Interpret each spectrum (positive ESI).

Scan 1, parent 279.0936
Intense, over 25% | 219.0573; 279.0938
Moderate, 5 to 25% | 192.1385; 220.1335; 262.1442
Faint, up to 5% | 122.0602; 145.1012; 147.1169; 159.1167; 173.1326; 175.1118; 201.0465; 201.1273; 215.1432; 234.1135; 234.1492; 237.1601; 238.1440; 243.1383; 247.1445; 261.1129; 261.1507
Best ion formula, uncertain: C18H16OP+. This scan alone may not settle the call. Eluted at 5.1 min.

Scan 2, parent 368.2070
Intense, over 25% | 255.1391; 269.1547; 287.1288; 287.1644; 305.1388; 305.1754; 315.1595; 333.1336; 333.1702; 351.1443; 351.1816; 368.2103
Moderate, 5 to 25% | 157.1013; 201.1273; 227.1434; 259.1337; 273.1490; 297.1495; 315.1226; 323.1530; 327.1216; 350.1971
Losses from the precursor: NH3 to 351.1816, H2O to 350.1971, H2O + NH3 to 333.1702. Small ions: 157.1013 C12H13+. No formula scored well. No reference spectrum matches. Eluted at 5.1 min.

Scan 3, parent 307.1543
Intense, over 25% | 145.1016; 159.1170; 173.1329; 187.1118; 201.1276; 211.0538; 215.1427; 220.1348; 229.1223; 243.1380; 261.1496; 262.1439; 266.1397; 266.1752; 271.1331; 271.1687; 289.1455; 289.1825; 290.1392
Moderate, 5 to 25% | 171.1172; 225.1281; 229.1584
Losses from the precursor: 2 H2O to 271.1331, CH2O2 to 261.1496, CH2O2 + H2O to 243.1380, C6H10O5 to 145.1016. Small ions: 173.1329 C13H17+, 171.1172 C13H15+, 159.1170 C12H15+, 145.1016 C11H13+. No formula scored well. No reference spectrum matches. Eluted at 5.1 min.

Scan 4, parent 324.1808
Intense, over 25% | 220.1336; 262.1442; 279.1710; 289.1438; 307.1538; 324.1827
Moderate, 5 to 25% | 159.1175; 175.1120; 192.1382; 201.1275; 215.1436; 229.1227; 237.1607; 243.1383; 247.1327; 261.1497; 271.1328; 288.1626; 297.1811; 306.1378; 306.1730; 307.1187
The ion is C17H26NO5+. Eluted at 5.1 min.
Annotated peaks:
  159.1175 = C12H15+ (loss of C5H11NO5)
  175.1120 = C12H15O+ (loss of C5H11NO4)
  192.1382 = C12H18NO+ (loss of C5H8O4)
  201.1275 = C14H17O+ (loss of C3H9NO4)
  215.1436 = C15H19O+ (loss of C2H7NO4)
  220.1336 = C13H18NO2+ (loss of C4H8O3)
  229.1227 = C15H17O2+ (loss of C2H9NO3)
  243.1383 = C16H19O2+ (loss of CH7NO3)
  247.1327 = C15H19O3+ (loss of C2H7NO2)
  261.1497 = C16H21O3+ (loss of CH5NO2)
  262.1442 = C15H20NO3+ (loss of C2H6O2)
  271.1328 = C17H19O3+ (loss of 2 H2O + NH3)
  289.1438 = C17H21O4+ (loss of H2O + NH3)
  307.1538 = C17H23O5+ (loss of NH3)
  324.1827 = C17H26NO5+ precursor

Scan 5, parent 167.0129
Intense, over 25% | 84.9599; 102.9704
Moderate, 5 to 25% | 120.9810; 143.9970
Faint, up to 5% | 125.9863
Likely inorganic or metal-containing ion. Eluted at 5.1 min.

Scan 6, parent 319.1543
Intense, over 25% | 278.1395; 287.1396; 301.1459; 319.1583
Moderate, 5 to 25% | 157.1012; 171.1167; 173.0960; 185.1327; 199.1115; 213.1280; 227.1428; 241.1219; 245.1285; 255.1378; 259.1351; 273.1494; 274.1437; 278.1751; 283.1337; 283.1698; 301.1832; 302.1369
Losses from the precursor: 2 H2O to 283.1337, CH2O2 to 273.1494, CH2O2 + H2O to 255.1378, C6H10O5 to 157.1012. Small ions: 171.1167 C13H15+, 157.1012 C12H13+. No formula scored well. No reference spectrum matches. Eluted at 5.1 min.

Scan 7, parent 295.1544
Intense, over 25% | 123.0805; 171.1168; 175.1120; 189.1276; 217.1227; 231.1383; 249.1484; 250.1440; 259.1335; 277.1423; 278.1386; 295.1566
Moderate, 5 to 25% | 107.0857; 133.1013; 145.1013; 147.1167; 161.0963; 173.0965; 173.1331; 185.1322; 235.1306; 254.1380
Losses from the precursor: 2 H2O to 259.1335, CH2O2 to 249.1484, CH2O2 + H2O to 231.1383, C6H10O5 to 133.1013. Small ions: 173.1331 C13H17+, 171.1168 C13H15+, 147.1167 C11H15+, 145.1013 C11H13+, 133.1013 C10H13+, 123.0805 C8H11O+, 107.0857 C8H11+. No formula scored well. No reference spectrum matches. Eluted at 5.1 min.

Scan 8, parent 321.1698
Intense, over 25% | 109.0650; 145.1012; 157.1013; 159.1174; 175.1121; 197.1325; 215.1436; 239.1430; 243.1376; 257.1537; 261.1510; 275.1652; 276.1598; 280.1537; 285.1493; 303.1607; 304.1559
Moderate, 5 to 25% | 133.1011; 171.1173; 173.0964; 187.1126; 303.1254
Losses from the precursor: H2O to 303.1607, 2 H2O to 285.1493, CH2O2 to 275.1652, CH2O2 + H2O to 257.1537. Small ions: 171.1173 C13H15+, 159.1174 C12H15+, 157.1013 C12H13+, 145.1012 C11H13+, 133.1011 C10H13+, 109.0650 C7H9O+. No formula scored well. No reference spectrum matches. Eluted at 5.2 min.

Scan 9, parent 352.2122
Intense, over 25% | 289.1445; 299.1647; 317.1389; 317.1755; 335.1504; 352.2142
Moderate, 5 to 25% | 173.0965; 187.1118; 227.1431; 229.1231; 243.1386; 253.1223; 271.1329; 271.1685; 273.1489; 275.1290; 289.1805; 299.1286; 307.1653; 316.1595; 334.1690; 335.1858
Likely formula C19H26O5 ([M+NH4]+, ion C19H30NO5+). Eluted at 5.2 min.

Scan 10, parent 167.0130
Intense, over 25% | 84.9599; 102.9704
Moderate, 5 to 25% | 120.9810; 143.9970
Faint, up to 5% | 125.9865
Likely inorganic or metal-containing ion. Eluted at 5.2 min.

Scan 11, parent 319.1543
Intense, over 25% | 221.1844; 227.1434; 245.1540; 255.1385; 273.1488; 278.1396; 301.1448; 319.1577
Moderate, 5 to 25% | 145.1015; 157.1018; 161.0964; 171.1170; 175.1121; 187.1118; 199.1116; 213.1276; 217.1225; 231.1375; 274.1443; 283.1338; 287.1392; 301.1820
Losses from the precursor: H2O to 301.1448, CH2O2 to 273.1488, CH2O2 + H2O to 255.1385, C2H2O3 to 245.1540. Small ions: 171.1170 C13H15+, 157.1018 C12H13+, 145.1015 C11H13+. No formula scored well. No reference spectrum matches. Eluted at 5.2 min.

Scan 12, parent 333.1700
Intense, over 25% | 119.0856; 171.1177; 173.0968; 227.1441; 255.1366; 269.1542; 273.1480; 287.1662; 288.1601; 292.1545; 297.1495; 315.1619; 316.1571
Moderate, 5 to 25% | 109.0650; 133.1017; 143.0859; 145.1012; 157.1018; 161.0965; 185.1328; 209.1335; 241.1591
Losses from the precursor: 2 H2O to 297.1495, C2H4O2 to 273.1480, CH2O2 + H2O to 269.1542, C6H10O5 to 171.1177. Small ions: 157.1018 C12H13+, 145.1012 C11H13+, 143.0859 C11H11+, 133.1017 C10H13+, 119.0856 C9H11+, 109.0650 C7H9O+. No formula scored well. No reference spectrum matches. Eluted at 5.2 min.

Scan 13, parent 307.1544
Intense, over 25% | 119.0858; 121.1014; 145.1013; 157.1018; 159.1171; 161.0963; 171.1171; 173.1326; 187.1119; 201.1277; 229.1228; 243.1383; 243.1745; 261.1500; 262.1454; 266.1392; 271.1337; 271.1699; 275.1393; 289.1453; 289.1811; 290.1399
Losses from the precursor: 2 H2O to 271.1337, CH2O2 to 261.1500, CH2O2 + H2O to 243.1383, C6H10O5 to 145.1013. Small ions: 173.1326 C13H17+, 171.1171 C13H15+, 159.1171 C12H15+, 157.1018 C12H13+, 145.1013 C11H13+, 121.1014 C9H13+, 119.0858 C9H11+. No formula scored well. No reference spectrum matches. Eluted at 5.3 min.

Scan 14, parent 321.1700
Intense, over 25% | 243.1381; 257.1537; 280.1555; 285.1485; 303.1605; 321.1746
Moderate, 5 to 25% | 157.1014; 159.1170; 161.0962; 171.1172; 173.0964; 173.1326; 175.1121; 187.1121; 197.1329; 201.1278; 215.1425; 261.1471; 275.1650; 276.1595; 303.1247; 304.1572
Losses from the precursor: H2O to 303.1605, 2 H2O to 285.1485, CH2O2 + H2O to 257.1537, C6H10O4 to 175.1121. Small ions: 173.1326 C13H17+, 171.1172 C13H15+, 159.1170 C12H15+, 157.1014 C12H13+. No formula scored well. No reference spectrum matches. Eluted at 5.3 min.

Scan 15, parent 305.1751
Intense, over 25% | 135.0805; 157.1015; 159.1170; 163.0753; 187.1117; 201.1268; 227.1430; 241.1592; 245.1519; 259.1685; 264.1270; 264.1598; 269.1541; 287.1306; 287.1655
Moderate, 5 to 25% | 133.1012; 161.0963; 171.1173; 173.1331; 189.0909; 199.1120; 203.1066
Losses from the precursor: H2O to 287.1655, 2 H2O to 269.1541, CH2O2 + H2O to 241.1592, C6H10O4 to 159.1170. Small ions: 173.1331 C13H17+, 171.1173 C13H15+, 159.1170 C12H15+, 157.1015 C12H13+, 135.0805 C9H11O+, 133.1012 C10H13+. No formula scored well. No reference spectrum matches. Eluted at 5.3 min.

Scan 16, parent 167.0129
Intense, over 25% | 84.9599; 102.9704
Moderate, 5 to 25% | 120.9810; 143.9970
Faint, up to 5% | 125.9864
Likely inorganic or metal-containing ion. Eluted at 5.3 min.

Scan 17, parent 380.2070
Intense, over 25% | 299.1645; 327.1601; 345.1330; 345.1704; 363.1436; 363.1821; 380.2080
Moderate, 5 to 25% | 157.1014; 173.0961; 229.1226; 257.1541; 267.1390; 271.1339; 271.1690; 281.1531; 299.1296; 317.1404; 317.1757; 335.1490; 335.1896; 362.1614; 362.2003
Likely formula C20H26O6 ([M+NH4]+, ion C20H30NO6+). Eluted at 5.3 min.
Annotated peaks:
  157.1014 = C12H13+
  173.0961 = C12H13O+
  229.1226 = C15H17O2+ (loss of C5H13NO4)
  257.1541 = C17H21O2+ (loss of C3H9NO4)
  267.1390 = C18H19O2+ (loss of C2H11NO4)
  271.1339 = C17H19O3+ (loss of C3H11NO3)
  271.1690 = C18H23O2+ (loss of C2H7NO4)
  281.1531 = C19H21O2+ (loss of CH9NO4)
  299.1645 = C19H23O3+ (loss of CH7NO3)
  317.1757 = C19H25O4+ (loss of CH5NO2)
  327.1601 = C20H23O4+ (loss of 2 H2O + NH3)
  335.1490 = C18H23O6+ (loss of C2H7N)
  345.1704 = C20H25O5+ (loss of H2O + NH3)
  380.2080 = C20H30NO6+ precursor

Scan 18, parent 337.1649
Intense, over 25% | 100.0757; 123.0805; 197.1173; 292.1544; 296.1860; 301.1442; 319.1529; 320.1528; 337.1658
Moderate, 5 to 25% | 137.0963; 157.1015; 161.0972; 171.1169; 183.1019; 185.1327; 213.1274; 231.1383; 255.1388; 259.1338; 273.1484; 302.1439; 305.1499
Likely formula C18H24O6 ([M+H]+, ion C18H25O6+). Eluted at 5.3 min.
Annotated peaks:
  123.0805 = C8H11O+
  137.0963 = C9H13O+
  157.1015 = C12H13+ (loss of C6H12O6)
  161.0972 = C11H13O+ (loss of C7H12O5)
  171.1169 = C13H15+ (loss of C5H10O6)
  183.1019 = C10H15O3+ (loss of C8H10O3)
  185.1327 = C14H17+ (loss of C4H8O6)
  197.1173 = C11H17O3+ (loss of C7H8O3)
  213.1274 = C15H17O+ (loss of C3H8O5)
  231.1383 = C15H19O2+ (loss of C3H6O4)
  255.1388 = C17H19O2+ (loss of CH6O4)
  259.1338 = C16H19O3+ (loss of C2H6O3)
  273.1484 = C17H21O3+ (loss of CH2O2 + H2O)
  301.1442 = C18H21O4+ (loss of 2 H2O)
  337.1658 = C18H25O6+ precursor

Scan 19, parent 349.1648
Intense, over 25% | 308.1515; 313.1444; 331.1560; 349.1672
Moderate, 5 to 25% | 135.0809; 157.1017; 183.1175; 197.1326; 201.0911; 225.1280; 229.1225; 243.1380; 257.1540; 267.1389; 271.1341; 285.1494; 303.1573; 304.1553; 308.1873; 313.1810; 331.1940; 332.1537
Losses from the precursor: 2 H2O to 313.1444, CH2O2 + H2O to 285.1494. Small ions: 157.1017 C12H13+, 135.0809 C9H11O+. No formula scored well. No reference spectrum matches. Eluted at 5.4 min.

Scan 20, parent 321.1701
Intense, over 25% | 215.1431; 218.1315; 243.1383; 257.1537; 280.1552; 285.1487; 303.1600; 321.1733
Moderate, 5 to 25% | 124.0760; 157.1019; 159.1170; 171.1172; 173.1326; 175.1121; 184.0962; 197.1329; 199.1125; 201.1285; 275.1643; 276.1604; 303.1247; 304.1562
Losses from the precursor: H2O to 303.1600, 2 H2O to 285.1487, CH2O2 + H2O to 257.1537, C6H10O5 to 159.1170. Small ions: 173.1326 C13H17+, 171.1172 C13H15+, 159.1170 C12H15+, 124.0760 C7H10NO+. No formula scored well. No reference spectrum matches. Eluted at 5.4 min.

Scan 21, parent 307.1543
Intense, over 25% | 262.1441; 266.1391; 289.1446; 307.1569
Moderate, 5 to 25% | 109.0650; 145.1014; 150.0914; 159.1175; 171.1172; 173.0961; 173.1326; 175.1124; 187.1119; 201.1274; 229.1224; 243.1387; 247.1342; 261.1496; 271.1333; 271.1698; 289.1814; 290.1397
Losses from the precursor: H2O to 289.1446, 2 H2O to 271.1333, CH2O2 to 261.1496, CH2O2 + H2O to 243.1387. Small ions: 173.1326 C13H17+, 171.1172 C13H15+, 150.0914 C9H12NO+, 145.1014 C11H13+, 109.0650 C7H9O+. No formula scored well. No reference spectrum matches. Eluted at 5.4 min.

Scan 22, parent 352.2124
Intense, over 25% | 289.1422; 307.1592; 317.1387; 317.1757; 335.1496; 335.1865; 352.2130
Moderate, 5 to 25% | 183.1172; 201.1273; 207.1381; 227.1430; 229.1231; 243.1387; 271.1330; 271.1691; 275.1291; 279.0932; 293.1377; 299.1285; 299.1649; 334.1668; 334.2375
Likely formula C19H26O5 ([M+NH4]+, ion C19H30NO5+). Eluted at 5.4 min.

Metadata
Source given for the study: environmental samples
Instrument: Q Exactive
Study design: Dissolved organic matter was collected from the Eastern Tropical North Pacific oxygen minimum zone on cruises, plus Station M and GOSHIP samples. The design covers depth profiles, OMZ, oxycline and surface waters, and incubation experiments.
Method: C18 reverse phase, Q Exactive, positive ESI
Extract: solid phase extraction (PPL), methanol
Material: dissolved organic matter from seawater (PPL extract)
Title: Lab ETNP 2017 and 2018
